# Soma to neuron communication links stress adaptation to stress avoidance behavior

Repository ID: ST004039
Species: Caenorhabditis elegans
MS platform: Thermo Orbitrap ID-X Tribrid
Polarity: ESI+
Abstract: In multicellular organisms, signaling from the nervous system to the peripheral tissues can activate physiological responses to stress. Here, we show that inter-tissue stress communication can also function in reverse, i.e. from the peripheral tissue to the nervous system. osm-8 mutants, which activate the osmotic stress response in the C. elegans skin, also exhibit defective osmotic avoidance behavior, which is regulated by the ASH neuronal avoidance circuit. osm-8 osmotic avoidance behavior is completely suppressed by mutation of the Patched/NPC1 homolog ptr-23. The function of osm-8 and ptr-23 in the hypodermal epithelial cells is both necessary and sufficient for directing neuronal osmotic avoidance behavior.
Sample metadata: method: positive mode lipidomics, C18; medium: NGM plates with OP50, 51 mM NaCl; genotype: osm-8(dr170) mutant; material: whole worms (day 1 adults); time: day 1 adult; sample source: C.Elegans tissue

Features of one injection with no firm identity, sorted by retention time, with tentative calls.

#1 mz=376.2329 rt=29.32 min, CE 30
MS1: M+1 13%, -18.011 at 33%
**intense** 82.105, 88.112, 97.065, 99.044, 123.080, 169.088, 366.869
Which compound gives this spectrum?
Best ion formula, uncertain: C18H34NO7+. A better scan would help confirm this. (p = 0.88).
Fragment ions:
88.112 = C5H14N+
97.065 = C6H9O+
99.044 = C5H7O2+
123.080 = C8H11O+
169.088 = C12H11N+•

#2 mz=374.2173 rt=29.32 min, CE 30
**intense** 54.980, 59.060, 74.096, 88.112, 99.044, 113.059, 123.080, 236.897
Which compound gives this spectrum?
Best ion formula, uncertain: C18H32NO7+. A better scan would help confirm this. (p = 0.83) The spectrum may be mixed.
Fragment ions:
74.096 = C4H12N+
88.112 = C5H14N+
99.044 = C5H7O2+
113.059 = C6H9O2+
123.080 = C8H11O+

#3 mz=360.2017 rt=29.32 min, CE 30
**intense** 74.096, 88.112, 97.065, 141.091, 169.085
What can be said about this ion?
Best ion formula, uncertain: C17H30NO7+. A better scan would help confirm this. (p = 0.83) The spectrum may be mixed.
Fragment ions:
74.096 = C4H12N+
88.112 = C5H14N+
97.065 = C6H9O+
141.091 = C8H13O2+
169.085 = C9H13O3+

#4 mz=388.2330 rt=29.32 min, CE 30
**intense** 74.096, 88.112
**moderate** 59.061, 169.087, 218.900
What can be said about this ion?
Best ion formula, uncertain: C19H34NO7+. A better scan would help confirm this. (p = 0.86) The spectrum may be mixed.
Fragment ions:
74.096 = C4H12N+
88.112 = C5H14N+
169.087 = C12H11N+•

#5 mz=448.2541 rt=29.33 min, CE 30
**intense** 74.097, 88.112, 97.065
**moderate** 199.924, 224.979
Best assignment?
Fragments with one fitting formula: 97.065 C6H9O+, 88.112 C5H14N+, 74.097 C4H12N+. The spectrum may be mixed.

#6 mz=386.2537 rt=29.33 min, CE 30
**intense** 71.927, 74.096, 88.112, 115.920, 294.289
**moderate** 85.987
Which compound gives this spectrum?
Best ion formula, uncertain: C20H36NO6+. A better scan would help confirm this. (p = 0.79) The spectrum may be mixed.
Fragment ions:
74.096 = C4H12N+
85.987 = C2NO3+
88.112 = C5H14N+

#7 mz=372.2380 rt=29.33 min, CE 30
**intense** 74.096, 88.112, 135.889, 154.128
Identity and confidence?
Best ion formula, uncertain: C19H34NO6+. A better scan would help confirm this. (p = 0.88) The spectrum may be mixed.
Fragment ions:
74.096 = C4H12N+
88.112 = C5H14N+

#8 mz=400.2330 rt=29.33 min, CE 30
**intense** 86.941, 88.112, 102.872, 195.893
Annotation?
Best ion formula, uncertain: C20H34NO7+. A better scan would help confirm this. (p = 0.88) The spectrum may be mixed.
Chance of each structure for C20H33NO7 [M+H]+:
candoxatrilat, COCCOCC(CC1(C(=O)NC2CCC(C(=O)O)CC2)CCCC1)C(=O)O: 0.21
other: 0.79
Fragment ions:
88.112 = C5H14N+
